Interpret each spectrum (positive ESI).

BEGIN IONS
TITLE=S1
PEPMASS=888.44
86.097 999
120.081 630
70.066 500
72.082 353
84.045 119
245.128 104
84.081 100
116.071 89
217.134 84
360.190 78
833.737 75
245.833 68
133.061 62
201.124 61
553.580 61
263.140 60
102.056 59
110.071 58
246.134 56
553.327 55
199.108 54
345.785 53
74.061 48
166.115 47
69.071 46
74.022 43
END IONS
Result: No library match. No confident formula. Low-mass fragments fit 116.071 C5H10NO2+, 110.071 C5H8N3+, 102.056 C4H8NO2+, 86.097 C5H12N+, 84.081 C5H10N+, 84.045 C4H6NO+, 72.082 C4H10N+, 70.066 C4H8N+. Commonly read as 86.097 (leucine or isoleucine immonium), 70.066 (proline immonium), though other structures fit. RT = 10.2 min

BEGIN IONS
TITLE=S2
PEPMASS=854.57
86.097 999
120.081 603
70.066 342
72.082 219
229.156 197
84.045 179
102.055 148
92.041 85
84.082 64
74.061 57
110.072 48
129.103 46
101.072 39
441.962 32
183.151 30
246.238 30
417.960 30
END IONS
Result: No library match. No confident formula. Low-mass fragments fit 102.055 C4H8NO2+, 86.097 C5H12N+, 84.082 C5H10N+, 84.045 C4H6NO+, 74.061 C3H8NO+, 70.066 C4H8N+. Commonly read as 86.097 (leucine or isoleucine immonium), 84.045 (glutamate or glutamine fragment), 70.066 (proline immonium), though other structures fit. RT = 10.2 min

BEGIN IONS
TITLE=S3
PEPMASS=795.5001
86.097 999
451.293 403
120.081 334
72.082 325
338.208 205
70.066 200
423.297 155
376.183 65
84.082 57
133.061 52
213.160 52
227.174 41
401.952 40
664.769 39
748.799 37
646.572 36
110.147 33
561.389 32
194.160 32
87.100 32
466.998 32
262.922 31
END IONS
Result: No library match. No confident formula. Low-mass fragments fit 86.097 C5H12N+, 84.082 C5H10N+, 72.082 C4H10N+, 70.066 C4H8N+. Commonly read as 86.097 (leucine or isoleucine immonium), 70.066 (proline immonium), though other structures fit. RT = 10.2 min

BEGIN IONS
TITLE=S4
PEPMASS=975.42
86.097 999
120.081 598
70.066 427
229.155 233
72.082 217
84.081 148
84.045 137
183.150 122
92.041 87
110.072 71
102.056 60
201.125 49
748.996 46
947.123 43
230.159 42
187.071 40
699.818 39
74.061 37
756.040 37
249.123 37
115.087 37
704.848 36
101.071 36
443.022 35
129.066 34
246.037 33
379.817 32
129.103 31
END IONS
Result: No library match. No confident formula. Low-mass fragments fit 110.072 C5H8N3+, 102.056 C4H8NO2+, 86.097 C5H12N+, 84.081 C5H10N+, 84.045 C4H6NO+, 72.082 C4H10N+, 70.066 C4H8N+. Commonly read as 86.097 (leucine or isoleucine immonium), 70.066 (proline immonium), though other structures fit. RT = 10.2 min

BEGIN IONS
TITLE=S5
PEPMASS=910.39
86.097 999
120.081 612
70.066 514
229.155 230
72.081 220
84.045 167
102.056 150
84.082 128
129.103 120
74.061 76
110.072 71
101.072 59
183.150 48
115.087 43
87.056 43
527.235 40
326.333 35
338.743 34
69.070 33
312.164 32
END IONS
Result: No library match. No confident formula. Low-mass fragments fit 129.103 C6H13N2O+, 110.072 C5H8N3+, 102.056 C4H8NO2+, 101.072 C4H9N2O+, 86.097 C5H12N+, 84.082 C5H10N+, 84.045 C4H6NO+, 74.061 C3H8NO+, 72.081 C4H10N+, 70.066 C4H8N+. Commonly read as 86.097 (leucine or isoleucine immonium), 84.045 (glutamate or glutamine fragment), 70.066 (proline immonium), though other structures fit. RT = 10.2 min

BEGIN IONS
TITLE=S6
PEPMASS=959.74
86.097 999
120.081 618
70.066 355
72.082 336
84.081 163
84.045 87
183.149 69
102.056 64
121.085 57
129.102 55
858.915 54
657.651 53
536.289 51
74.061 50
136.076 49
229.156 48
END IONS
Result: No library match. No confident formula. Low-mass fragments fit 129.102 C6H13N2O+, 102.056 C4H8NO2+, 86.097 C5H12N+, 84.081 C5H10N+, 84.045 C4H6NO+, 74.061 C3H8NO+, 72.082 C4H10N+, 70.066 C4H8N+. Commonly read as 86.097 (leucine or isoleucine immonium), 84.081 (lysine or pipecolate immonium), 70.066 (proline immonium), though other structures fit. RT = 10.2 min

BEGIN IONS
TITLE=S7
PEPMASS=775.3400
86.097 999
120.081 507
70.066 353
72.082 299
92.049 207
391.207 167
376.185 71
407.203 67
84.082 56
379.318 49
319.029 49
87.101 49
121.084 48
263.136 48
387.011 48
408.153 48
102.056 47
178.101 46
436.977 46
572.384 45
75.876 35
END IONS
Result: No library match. No confident formula. Low-mass fragments fit 86.097 C5H12N+, 84.082 C5H10N+, 72.082 C4H10N+, 70.066 C4H8N+. Commonly read as 86.097 (leucine or isoleucine immonium), 70.066 (proline immonium), though other structures fit. RT = 10.2 min

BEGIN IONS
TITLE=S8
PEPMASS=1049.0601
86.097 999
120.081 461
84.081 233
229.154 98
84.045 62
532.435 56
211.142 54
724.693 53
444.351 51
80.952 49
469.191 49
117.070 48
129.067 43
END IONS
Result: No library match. No confident formula. Low-mass fragments fit 86.097 C5H12N+, 84.081 C5H10N+, 84.045 C4H6NO+. Commonly read as 86.097 (leucine or isoleucine immonium), 84.081 (lysine or pipecolate immonium), though other structures fit. RT = 10.2 min

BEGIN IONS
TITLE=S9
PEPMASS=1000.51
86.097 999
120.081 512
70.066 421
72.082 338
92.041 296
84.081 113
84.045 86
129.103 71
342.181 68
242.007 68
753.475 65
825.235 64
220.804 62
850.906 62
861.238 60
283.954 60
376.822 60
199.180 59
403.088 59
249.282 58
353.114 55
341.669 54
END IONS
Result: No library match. No confident formula. Low-mass fragments fit 129.103 C6H13N2O+, 86.097 C5H12N+, 84.081 C5H10N+, 84.045 C4H6NO+, 72.082 C4H10N+, 70.066 C4H8N+. Commonly read as 86.097 (leucine or isoleucine immonium), 70.066 (proline immonium), though other structures fit. RT = 10.3 min

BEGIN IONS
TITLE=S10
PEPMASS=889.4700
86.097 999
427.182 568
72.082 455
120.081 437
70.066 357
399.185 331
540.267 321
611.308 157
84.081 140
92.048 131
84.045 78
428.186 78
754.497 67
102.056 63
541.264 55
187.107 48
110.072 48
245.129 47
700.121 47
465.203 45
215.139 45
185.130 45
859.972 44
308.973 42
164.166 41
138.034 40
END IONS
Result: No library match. No confident formula. Low-mass fragments fit 102.056 C4H8NO2+, 86.097 C5H12N+, 84.081 C5H10N+, 84.045 C4H6NO+, 72.082 C4H10N+, 70.066 C4H8N+. Commonly read as 86.097 (leucine or isoleucine immonium), 70.066 (proline immonium), though other structures fit. RT = 10.3 min

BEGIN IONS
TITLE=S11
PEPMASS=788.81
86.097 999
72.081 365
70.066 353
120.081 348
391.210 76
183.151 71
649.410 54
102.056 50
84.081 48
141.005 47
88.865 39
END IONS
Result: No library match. No confident formula. Low-mass fragments fit 86.097 C5H12N+, 72.081 C4H10N+. Commonly read as 86.097 (leucine or isoleucine immonium), though other structures fit. RT = 10.3 min

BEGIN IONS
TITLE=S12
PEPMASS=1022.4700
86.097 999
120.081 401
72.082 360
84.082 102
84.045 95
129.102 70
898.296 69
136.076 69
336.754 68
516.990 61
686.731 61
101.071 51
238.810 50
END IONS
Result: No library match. No confident formula. Low-mass fragments fit 136.076 C8H10NO+, 129.102 C6H13N2O+, 101.071 C4H9N2O+, 86.097 C5H12N+, 84.082 C5H10N+, 84.045 C4H6NO+, 72.082 C4H10N+. Commonly read as 86.097 (leucine or isoleucine immonium), though other structures fit. RT = 10.3 min

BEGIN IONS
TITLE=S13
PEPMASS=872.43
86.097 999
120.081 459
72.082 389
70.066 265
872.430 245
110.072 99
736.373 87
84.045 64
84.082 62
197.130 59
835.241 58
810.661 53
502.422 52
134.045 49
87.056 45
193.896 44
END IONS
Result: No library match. No confident formula. Low-mass fragments fit 110.072 C5H8N3+, 86.097 C5H12N+, 84.082 C5H10N+, 84.045 C4H6NO+, 70.066 C4H8N+. Commonly read as 86.097 (leucine or isoleucine immonium), 70.066 (proline immonium), though other structures fit. RT = 10.3 min

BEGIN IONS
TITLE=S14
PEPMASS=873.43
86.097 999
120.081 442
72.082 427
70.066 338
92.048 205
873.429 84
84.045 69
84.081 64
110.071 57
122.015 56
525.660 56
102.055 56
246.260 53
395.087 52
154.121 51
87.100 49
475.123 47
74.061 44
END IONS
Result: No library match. No confident formula. Low-mass fragments fit 110.071 C5H8N3+, 102.055 C4H8NO2+, 86.097 C5H12N+, 84.081 C5H10N+, 84.045 C4H6NO+, 72.082 C4H10N+, 70.066 C4H8N+. Commonly read as 86.097 (leucine or isoleucine immonium), 70.066 (proline immonium), though other structures fit. RT = 10.3 min

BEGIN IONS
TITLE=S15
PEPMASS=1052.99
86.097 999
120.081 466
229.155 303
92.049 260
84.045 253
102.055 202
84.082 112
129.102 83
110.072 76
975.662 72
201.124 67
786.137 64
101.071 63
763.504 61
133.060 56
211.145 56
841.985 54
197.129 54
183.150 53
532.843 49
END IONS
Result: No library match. No confident formula. Low-mass fragments fit 102.055 C4H8NO2+, 101.071 C4H9N2O+, 86.097 C5H12N+, 84.082 C5H10N+, 84.045 C4H6NO+. Commonly read as 86.097 (leucine or isoleucine immonium), 84.045 (glutamate or glutamine fragment), though other structures fit. RT = 10.3 min

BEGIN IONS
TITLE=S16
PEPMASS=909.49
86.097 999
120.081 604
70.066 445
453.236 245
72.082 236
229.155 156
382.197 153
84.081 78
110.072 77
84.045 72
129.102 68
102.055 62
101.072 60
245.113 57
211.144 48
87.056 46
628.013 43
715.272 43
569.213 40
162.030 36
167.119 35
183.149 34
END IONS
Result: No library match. No confident formula. Low-mass fragments fit 110.072 C5H8N3+, 102.055 C4H8NO2+, 101.072 C4H9N2O+, 86.097 C5H12N+, 84.081 C5H10N+, 84.045 C4H6NO+, 72.082 C4H10N+, 70.066 C4H8N+. Commonly read as 86.097 (leucine or isoleucine immonium), 70.066 (proline immonium), though other structures fit. RT = 10.3 min

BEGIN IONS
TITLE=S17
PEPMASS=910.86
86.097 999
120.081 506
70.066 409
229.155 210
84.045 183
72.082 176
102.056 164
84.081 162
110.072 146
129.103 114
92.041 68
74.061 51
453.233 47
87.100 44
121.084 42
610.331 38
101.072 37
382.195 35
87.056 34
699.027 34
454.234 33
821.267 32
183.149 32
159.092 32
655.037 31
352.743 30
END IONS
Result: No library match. No confident formula. Low-mass fragments fit 129.103 C6H13N2O+, 110.072 C5H8N3+, 102.056 C4H8NO2+, 86.097 C5H12N+, 84.081 C5H10N+, 84.045 C4H6NO+, 72.082 C4H10N+, 70.066 C4H8N+. Commonly read as 86.097 (leucine or isoleucine immonium), 84.081 (lysine or pipecolate immonium), 84.045 (glutamate or glutamine fragment), though other structures fit. RT = 10.3 min

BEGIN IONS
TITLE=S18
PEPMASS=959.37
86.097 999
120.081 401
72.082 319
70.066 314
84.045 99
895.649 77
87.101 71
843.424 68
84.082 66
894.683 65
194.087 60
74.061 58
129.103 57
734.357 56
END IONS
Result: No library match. No confident formula. Low-mass fragments fit 129.103 C6H13N2O+, 86.097 C5H12N+, 84.082 C5H10N+, 74.061 C3H8NO+, 72.082 C4H10N+, 70.066 C4H8N+. Commonly read as 86.097 (leucine or isoleucine immonium), 70.066 (proline immonium), though other structures fit. RT = 10.3 min

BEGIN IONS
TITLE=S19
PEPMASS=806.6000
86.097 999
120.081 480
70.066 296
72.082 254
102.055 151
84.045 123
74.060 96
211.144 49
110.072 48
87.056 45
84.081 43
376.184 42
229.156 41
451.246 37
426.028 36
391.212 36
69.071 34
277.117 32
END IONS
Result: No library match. No confident formula. Low-mass fragments fit 102.055 C4H8NO2+, 86.097 C5H12N+, 84.045 C4H6NO+, 74.060 C3H8NO+, 72.082 C4H10N+, 70.066 C4H8N+. Commonly read as 86.097 (leucine or isoleucine immonium), 70.066 (proline immonium), though other structures fit. RT = 10.4 min

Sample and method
Organism or sample type: Nostoc punctiforme
MS platform: Q Exactive
Preparation in this study: Colonies and surrounding agar extracted; analysed by UPLC-MS on a Q Exactive.
Strain: ATCC 29133 (PCC 73102)
Genotype: wild type
Title: Nostoc punctiforme ATCC 29133
